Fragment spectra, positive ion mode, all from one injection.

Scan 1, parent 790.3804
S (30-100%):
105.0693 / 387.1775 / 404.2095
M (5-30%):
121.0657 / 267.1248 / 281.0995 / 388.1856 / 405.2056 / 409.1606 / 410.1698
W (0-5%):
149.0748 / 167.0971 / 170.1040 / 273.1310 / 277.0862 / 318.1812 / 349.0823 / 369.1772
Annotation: Ion formula probably C44H56NO12+. This ion alone may not settle the call. (p = 0.59). Retention 290 s.
Peak formulas, by exact mass: 409.1606 C31H21O+; 405.2056 C26H29O4+; 388.1856 C22H28O6+•; 387.1775 C22H27O6+; 281.0995 C14H17O6+; 267.1248 C17H17NO2+•; 121.0657 C8H9O+; 105.0693 C8H9+

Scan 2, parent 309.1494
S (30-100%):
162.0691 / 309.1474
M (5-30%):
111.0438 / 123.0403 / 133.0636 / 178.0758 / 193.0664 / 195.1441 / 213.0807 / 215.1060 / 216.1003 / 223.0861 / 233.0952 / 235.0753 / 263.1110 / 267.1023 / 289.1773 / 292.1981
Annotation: Ion formula probably C20H21O3+. Retention 293 s.

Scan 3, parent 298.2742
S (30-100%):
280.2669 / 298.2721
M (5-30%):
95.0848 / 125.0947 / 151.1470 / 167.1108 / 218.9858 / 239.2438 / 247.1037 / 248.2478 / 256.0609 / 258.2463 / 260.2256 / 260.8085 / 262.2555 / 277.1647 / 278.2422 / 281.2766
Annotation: Composition C18H36NO2+; not identified further. Retention 295 s.

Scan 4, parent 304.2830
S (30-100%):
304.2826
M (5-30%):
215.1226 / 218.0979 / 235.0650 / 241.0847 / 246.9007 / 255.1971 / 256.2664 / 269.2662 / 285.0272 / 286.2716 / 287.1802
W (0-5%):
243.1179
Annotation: Ion formula probably C17H38NO3+. This scan alone may not settle the call. Retention 304 s.

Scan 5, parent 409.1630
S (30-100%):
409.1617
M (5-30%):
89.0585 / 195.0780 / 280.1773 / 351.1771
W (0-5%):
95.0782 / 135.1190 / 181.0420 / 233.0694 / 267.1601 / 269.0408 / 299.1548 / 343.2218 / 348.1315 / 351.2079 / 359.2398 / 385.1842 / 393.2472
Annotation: Ion formula probably C22H26NaO6+. This scan alone may not settle the call. Retention 305 s.

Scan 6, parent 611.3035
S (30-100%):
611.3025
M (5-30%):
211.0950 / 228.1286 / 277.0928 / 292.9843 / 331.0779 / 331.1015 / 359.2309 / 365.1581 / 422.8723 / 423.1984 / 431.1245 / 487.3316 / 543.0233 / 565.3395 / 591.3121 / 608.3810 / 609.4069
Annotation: Ion formula probably C29H48NaO12+. This scan alone may not settle the call. Retention 309 s.

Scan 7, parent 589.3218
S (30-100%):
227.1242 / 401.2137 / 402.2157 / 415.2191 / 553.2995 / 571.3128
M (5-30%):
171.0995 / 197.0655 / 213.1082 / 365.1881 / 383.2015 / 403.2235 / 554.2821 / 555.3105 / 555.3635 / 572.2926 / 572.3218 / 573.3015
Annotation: Composition C29H49O12+; not identified further. This scan alone may not settle the call. Retention 309 s.

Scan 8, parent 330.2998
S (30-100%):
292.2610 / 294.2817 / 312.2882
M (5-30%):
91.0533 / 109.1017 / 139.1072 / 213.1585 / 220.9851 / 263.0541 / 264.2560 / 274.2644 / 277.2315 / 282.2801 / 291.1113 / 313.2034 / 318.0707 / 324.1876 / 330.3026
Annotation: Composition C19H40NO3+; not identified further. Retention 310 s.

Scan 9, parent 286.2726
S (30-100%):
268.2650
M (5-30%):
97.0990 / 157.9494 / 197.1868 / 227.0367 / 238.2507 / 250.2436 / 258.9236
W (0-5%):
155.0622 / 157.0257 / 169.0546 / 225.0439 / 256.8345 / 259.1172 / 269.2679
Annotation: Ion C17H36NO2+, likely [M+H]+ of C17H35NO2; structure open. This scan alone may not settle the call. (p = 0.77). Retention 313 s.
Peak formulas, by exact mass: 268.2650 C17H34NO+ (loss of H2O)

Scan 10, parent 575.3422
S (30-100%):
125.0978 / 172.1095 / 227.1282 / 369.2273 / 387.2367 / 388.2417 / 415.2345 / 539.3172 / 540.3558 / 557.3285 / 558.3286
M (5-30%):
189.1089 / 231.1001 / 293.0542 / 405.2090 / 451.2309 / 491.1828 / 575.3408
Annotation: Ion formula probably C29H51O11+. Retention 315 s.
Peak formulas, by exact mass: 575.3408 C29H51O11+ precursor; 557.3285 C29H49O10+ (loss of H2O); 539.3172 C29H47O9+ (loss of 2 H2O); 415.2345 C21H35O8+ (loss of C8H16O3); 405.2090 C19H33O9+ (loss of C10H18O2); 387.2367 C20H35O7+ (loss of C9H16O4); 369.2273 C20H33O6+; 231.1001 C14H15O3+; 227.1282 C12H19O4+

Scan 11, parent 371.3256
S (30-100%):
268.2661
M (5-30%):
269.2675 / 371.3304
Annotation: Ion formula probably C21H43N2O3+. This scan alone may not settle the call. Retention 319 s.

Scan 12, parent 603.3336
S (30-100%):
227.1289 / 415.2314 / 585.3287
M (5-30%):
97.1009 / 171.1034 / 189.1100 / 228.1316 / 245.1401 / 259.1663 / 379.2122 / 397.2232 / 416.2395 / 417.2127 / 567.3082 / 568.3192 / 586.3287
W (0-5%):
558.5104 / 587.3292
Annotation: Ion formula probably C30H51O12+. Retention 319 s.
Peak formulas, by exact mass: 585.3287 C30H49O11+ (loss of H2O); 568.3192 C30H48O10+•; 417.2127 C20H33O9+ (loss of C10H18O3); 415.2314 C21H35O8+ (loss of C9H16O4); 397.2232 C21H33O7+; 379.2122 C21H31O6+; 227.1289 C12H19O4+; 97.1009 C7H13+

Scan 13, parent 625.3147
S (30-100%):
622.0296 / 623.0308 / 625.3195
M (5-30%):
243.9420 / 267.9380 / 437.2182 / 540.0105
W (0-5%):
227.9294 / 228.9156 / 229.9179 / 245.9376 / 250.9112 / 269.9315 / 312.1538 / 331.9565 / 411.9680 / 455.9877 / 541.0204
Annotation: Ion formula probably C30H50NaO12+. This scan alone may not settle the call. Some main peaks are unassigned, so the spectrum may be mixed. Retention 319 s.

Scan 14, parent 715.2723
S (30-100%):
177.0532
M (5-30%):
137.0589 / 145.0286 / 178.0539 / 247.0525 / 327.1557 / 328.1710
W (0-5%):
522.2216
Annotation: Tentatively COc1cc(C=CC(=O)OCC(Cc2ccc(O)c(OC)c2)C(COC(=O)C=Cc2ccc(O)c(OC)c2)Cc2ccc(O)c(OC)c2)ccc1O (C40H42O12, [M+H]+). Class: Dibenzylbutane lignans. (p = 0.70). Retention 321 s.
Chance of each structure for C40H42O12 [M+H]+: COc1cc(C=CC(=O)OCC(Cc2ccc(O)c(OC)c2)C(COC(=O)C=Cc2ccc(O)c(OC)c2)Cc2ccc(O)c(OC)c2)ccc1O (70%); COc1ccc(C=CC(=O)OCC(Cc2ccc(O)c(OC)c2)C(COC(=O)C=Cc2ccc(O)c(OC)c2)Cc2ccc(O)c(OC)c2)cc1O (4%); other (26%)
Peak formulas, by exact mass: 177.0532 C10H9O3+; 145.0286 C9H5O2+; 137.0589 C8H9O2+

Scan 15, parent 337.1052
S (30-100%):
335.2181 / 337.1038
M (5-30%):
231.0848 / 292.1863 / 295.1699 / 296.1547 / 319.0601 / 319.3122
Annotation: Ion formula probably C18H18NaO5+. This ion alone may not settle the call. Retention 327 s.

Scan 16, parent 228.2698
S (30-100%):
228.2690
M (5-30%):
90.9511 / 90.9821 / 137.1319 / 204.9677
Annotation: Ion formula probably C15H34N+. This scan alone may not settle the call. Retention 328 s.

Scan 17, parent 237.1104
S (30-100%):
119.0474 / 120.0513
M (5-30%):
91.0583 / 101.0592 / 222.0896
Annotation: Ion formula probably C13H17O4+. This scan alone may not settle the call. Some main peaks are unassigned, so the spectrum may be mixed. Retention 330 s.

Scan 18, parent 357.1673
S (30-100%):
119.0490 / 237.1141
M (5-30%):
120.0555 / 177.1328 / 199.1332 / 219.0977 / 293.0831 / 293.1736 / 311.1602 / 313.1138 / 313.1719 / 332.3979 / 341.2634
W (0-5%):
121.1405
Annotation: Ion formula probably C21H25O5+. This scan alone may not settle the call. (p = 0.78). Retention 330 s.
Peak formulas, by exact mass: 199.1332 C11H19O3+ (loss of C10H6O2); 119.0490 C8H7O+

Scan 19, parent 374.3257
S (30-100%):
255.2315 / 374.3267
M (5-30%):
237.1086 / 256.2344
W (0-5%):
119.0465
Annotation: Tentatively bis(2-hydroxyethyl)-methyl-(2-tetradecanoyloxyethyl)azanium, CCCCCCCCCCCCCC(=O)OCC[N+](C)(CCO)CCO or a related isomer (C21H44NO4, [M]+). (p = 0.57). Retention 332 s.
Chance of each structure for C21H44NO4 [M]+: bis(2-hydroxyethyl)-methyl-(2-tetradecanoyloxyethyl)azanium, CCCCCCCCCCCCCC(=O)OCC[N+](C)(CCO)CCO (57%); other (43%)
Peak formulas, by exact mass: 374.3267 C21H44NO4+ precursor; 255.2315 C16H31O2+ (loss of C5H13NO2)

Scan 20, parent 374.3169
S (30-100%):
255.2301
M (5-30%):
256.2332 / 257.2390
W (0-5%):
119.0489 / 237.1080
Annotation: Ranked ion formulas (unconfirmed): C23H40N3O+ (score 0.08, explains 35%). Retention 332 s.

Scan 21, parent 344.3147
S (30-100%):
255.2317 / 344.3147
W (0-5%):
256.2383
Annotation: Ion formula probably C20H42NO3+. (p = 0.74). Retention 337 s.
Peak formulas, by exact mass: 344.3147 C20H42NO3+ precursor; 255.2317 C16H31O2+ (loss of C4H11NO)

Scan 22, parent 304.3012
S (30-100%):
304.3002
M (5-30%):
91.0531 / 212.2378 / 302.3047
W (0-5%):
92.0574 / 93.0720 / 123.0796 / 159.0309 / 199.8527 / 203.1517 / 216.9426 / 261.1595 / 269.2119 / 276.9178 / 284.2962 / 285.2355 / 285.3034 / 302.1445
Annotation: Composition C21H38N+; not identified further. This scan alone may not settle the call. Retention 339 s.

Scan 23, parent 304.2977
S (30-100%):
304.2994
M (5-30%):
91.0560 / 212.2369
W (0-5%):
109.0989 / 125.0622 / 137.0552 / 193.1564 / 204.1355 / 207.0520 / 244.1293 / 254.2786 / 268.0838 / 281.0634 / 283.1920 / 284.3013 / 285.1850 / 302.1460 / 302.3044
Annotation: Composition C21H38N+; not identified further. This scan alone may not settle the call. Retention 340 s.

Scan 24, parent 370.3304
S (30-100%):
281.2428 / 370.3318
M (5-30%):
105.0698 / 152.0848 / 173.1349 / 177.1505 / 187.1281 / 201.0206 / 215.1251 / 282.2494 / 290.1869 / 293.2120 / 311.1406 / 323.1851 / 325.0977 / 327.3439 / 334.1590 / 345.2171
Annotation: Composition C22H44NO3+; not identified further. This scan alone may not settle the call. Some main peaks are unassigned, so the spectrum may be mixed. Retention 346 s.

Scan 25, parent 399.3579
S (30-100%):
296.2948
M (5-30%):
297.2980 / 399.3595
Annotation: Likely pendecamaine, CCCCCCCCCCCCCCCC(=O)NCCC[N+](C)(C)CC(=O)[O-] or a close isomer (C23H46N2O3, [M+H]+). Class: Carboxylic acids and derivatives. (p = 0.80). Retention 350 s.
Chance of each structure for C23H46N2O3 [M+H]+: pendecamaine, CCCCCCCCCCCCCCCC(=O)NCCC[N+](C)(C)CC(=O)[O-] (80%); other (20%)
Peak formulas, by exact mass: 399.3595 C23H47N2O3+ precursor; 296.2948 C19H38NO+ (loss of C4H9NO2)

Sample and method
Organism: Homo sapiens
Instrument: maXis
Preparation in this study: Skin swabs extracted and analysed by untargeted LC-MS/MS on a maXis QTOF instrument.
Material: skin swab
Clinical group: psoriasis
Data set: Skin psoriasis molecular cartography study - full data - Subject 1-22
